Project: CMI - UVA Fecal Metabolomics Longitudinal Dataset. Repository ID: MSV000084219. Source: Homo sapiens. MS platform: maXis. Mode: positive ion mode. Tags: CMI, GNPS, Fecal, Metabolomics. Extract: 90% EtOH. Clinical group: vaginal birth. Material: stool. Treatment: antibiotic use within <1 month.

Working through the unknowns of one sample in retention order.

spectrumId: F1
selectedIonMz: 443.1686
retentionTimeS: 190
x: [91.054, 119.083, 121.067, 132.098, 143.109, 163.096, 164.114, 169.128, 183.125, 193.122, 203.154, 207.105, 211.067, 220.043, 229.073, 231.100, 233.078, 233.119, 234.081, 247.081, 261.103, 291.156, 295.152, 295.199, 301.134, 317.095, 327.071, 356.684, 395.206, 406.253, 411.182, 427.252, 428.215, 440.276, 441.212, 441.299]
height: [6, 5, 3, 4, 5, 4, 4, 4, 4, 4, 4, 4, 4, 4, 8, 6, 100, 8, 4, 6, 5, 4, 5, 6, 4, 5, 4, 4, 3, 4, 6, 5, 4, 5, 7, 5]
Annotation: Ion formula probably C22H28NaO8+.

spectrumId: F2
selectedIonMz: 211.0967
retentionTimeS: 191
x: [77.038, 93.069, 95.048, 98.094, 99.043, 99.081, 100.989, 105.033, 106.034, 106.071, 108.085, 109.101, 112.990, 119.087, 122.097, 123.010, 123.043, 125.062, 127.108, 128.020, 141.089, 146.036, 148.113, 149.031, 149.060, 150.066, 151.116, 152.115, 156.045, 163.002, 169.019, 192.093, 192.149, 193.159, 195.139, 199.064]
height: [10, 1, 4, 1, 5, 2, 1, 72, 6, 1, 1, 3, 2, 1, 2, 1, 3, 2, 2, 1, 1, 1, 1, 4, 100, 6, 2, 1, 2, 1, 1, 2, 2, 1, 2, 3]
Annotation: [M+H]+ of C11H14O4, probably 2-(2-Hydroxyethoxy)ethyl benzoate, O=C(OCCOCCO)c1ccccc1. Likely class: Benzene and substituted derivatives.
Possible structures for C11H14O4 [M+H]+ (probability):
- 74% 2-(2-Hydroxyethoxy)ethyl benzoate, O=C(OCCOCCO)c1ccccc1
- 26% other

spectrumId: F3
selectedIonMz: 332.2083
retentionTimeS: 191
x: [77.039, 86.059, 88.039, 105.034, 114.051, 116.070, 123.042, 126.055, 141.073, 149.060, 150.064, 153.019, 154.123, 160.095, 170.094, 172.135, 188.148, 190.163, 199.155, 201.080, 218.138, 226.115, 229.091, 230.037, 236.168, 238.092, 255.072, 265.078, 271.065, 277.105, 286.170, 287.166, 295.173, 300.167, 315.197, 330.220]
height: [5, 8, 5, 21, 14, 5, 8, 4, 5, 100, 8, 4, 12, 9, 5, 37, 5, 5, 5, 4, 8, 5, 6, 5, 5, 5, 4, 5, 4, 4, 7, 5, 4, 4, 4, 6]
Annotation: Ion formula probably C16H30NO6+. This scan alone may not settle the call.

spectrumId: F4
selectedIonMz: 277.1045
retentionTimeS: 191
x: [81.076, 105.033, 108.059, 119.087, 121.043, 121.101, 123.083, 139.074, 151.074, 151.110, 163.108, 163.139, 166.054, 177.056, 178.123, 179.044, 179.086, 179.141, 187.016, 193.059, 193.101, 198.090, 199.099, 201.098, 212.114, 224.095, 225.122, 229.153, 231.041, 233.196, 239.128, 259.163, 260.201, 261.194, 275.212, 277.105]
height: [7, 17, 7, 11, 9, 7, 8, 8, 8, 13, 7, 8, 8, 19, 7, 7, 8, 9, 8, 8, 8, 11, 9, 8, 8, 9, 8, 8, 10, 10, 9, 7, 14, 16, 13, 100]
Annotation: Ion formula probably C13H18NaO5+. Another ion of the same compound would help confirm this.

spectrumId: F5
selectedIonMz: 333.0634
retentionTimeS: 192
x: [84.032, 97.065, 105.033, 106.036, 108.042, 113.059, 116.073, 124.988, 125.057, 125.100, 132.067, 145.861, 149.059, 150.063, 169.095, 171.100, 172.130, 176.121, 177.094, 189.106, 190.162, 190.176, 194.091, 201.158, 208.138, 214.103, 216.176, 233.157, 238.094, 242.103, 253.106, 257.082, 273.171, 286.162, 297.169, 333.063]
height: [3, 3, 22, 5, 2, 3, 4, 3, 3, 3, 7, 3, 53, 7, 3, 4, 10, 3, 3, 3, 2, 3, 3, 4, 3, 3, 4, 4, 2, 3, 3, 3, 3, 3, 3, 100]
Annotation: [M+Na]+ of C12H14N4O4S, probably Sulfadimethoxine, COc1cc(NS(=O)(=O)c2ccc(N)cc2)nc(OC)n1. Likely class: Benzene and substituted derivatives. Another ion of the same compound would help confirm this.

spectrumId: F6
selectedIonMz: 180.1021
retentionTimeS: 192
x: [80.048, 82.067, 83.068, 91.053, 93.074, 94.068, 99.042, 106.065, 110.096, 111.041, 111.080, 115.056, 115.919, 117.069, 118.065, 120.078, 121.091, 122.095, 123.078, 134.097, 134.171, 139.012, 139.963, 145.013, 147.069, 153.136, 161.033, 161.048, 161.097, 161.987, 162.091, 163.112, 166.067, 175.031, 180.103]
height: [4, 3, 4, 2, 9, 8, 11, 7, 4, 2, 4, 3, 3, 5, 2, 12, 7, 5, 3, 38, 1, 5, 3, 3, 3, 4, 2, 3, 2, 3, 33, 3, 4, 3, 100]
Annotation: Likely formula C10H13NO2 ([M+H]+, ion C10H14NO2+).
Possible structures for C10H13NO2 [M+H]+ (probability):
- 7% fusaric acid, CCCCc1ccc(C(=O)O)nc1
- 4% 3-(3,4-dimethyl-2-pyridinyl)propanoic acid, Cc1ccnc(CCC(=O)O)c1C
- 89% other

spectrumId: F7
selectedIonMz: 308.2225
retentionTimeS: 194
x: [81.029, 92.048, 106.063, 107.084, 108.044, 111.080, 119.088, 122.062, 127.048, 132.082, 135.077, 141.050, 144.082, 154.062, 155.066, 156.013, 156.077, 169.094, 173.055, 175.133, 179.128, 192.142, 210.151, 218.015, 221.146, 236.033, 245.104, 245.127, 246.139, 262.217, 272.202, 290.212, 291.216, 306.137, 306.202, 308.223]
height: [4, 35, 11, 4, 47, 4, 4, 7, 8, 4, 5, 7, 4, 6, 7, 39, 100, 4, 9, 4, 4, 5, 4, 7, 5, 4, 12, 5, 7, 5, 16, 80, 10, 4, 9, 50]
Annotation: Likely formula C18H29NO3 ([M+H]+, ion C18H30NO3+).

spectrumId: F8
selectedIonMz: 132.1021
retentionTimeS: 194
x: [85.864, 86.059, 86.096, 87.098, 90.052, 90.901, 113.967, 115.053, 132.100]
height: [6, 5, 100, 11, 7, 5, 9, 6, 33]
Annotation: [M+H]+ of C6H13NO2; a weak lead is Leucine, CC(C)CC(N)C(=O)O or something close to it. Likely class: Carboxylic acids and derivatives. This scan alone may not settle the call.
Possible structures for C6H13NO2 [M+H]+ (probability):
- 57% Leucine, CC(C)CC(N)C(=O)O
- 6% Isoleucine, CCC(C)C(N)C(=O)O
- 37% other

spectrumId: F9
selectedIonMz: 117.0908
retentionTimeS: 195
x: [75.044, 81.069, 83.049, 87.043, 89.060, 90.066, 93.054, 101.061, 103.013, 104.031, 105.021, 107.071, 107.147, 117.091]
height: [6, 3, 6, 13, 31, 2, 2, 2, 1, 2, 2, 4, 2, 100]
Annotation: Likely formula C6H12O2 ([M+H]+, ion C6H13O2+). This scan alone may not settle the call.
Possible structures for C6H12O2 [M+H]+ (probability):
- 40% Butyl acetate, CCCCOC(C)=O
- 8% 2-ethylbutyric acid, CCC(CC)C(=O)O
- 6% ethyl butanoate, CCCC(=O)OCC
- 6% CCC(C)CC(=O)O
- 40% other

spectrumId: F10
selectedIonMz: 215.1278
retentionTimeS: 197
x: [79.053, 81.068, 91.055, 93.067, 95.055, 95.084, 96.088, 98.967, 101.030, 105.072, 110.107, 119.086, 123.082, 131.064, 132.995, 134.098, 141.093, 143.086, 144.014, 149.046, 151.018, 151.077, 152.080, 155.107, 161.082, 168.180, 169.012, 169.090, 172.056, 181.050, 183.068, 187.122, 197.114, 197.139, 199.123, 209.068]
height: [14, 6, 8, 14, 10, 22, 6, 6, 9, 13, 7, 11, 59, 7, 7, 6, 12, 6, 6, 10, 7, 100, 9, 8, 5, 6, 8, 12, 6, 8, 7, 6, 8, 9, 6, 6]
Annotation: Ion formula probably C11H19O4+. Some main peaks are unassigned, so the spectrum may be mixed.

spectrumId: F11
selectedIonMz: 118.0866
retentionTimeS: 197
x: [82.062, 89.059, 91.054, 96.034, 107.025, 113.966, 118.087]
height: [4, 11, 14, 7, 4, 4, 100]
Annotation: Composition C5H12NO2+; not identified further. This scan alone may not settle the call.

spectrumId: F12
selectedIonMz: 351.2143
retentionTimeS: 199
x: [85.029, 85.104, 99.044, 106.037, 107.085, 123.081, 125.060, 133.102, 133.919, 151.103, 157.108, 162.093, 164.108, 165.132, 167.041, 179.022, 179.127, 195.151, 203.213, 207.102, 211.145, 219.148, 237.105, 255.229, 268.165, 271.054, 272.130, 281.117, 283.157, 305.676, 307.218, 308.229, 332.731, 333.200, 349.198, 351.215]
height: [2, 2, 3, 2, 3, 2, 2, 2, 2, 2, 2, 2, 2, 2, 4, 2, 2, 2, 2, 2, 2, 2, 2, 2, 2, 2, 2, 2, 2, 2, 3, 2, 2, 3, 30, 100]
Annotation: Ion formula probably C18H32NaO5+. This scan alone may not settle the call.

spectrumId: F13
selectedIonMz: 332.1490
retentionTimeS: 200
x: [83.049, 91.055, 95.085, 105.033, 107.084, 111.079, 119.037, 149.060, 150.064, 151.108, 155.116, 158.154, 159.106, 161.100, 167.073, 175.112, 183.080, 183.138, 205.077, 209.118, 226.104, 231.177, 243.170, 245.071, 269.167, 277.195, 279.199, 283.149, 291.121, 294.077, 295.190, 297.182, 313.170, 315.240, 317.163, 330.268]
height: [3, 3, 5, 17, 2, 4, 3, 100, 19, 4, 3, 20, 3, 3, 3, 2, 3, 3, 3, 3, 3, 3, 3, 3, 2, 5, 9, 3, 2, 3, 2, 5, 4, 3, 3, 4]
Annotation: Ion formula probably C18H22NO5+.

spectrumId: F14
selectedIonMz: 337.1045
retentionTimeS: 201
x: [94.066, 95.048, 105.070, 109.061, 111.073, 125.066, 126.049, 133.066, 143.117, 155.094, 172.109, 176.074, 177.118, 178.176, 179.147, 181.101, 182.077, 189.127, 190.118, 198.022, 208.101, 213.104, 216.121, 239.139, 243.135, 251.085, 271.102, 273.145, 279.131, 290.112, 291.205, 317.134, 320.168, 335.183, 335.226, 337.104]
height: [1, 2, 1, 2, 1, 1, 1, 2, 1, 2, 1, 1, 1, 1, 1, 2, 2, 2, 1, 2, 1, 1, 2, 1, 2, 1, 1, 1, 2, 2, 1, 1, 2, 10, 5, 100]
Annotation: Ion formula probably C18H18NaO5+.

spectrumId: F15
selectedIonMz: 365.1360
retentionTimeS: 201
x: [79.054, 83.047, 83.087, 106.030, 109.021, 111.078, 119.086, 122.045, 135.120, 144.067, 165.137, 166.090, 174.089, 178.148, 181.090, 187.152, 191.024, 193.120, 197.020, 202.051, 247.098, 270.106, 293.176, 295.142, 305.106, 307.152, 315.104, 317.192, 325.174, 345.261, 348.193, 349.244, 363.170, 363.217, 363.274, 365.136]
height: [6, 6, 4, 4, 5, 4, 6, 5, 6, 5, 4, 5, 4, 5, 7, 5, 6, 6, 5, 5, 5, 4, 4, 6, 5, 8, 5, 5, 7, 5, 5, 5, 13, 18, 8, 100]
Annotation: Ion formula probably C20H22NaO5+.

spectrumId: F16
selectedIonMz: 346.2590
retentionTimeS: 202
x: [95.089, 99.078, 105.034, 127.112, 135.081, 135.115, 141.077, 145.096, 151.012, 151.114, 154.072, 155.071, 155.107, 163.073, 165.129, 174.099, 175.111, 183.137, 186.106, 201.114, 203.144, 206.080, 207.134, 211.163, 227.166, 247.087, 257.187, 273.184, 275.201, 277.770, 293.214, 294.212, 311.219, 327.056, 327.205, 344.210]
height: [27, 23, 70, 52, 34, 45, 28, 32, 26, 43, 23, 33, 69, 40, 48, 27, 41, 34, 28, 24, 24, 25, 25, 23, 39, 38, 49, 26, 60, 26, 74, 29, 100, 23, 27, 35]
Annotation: Composition C18H36NO5+; not identified further. This scan alone may not settle the call.
